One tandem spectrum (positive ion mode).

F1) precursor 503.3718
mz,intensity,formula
69.071,1,C5H9+
81.071,1,C6H9+
86.097,1,
95.086,2,C7H11+
104.107,3,
105.071,1,C8H9+
107.087,1,C8H11+
109.103,1,C8H13+
119.087,1,C9H11+
121.103,1,
123.118,1,
135.119,1,
145.103,1,C11H13+
146.984,1,
159.118,1,C12H15+
161.135,1,
337.277,1,
445.240,1,
485.298,1,
485.361,11,C29H50NaO4+ (loss of H2O)
486.365,4,
503.371,100,C29H52NaO5+ (precursor)
Annotation: Likely formula C29H52O5 ([M+Na]+, ion C29H52NaO5+). This scan alone may not settle the call. (p = 0.86). RT = 307 s

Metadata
Sample origin: Mus musculus
Instrument: Q Exactive
Run details: genotype: Ldlr knockout; treatment: air (control); method: RPLC positive mode Q Exactive; material: feces; medium: high-fat diet; time: age 13.5 weeks; health: healthy
Dataset: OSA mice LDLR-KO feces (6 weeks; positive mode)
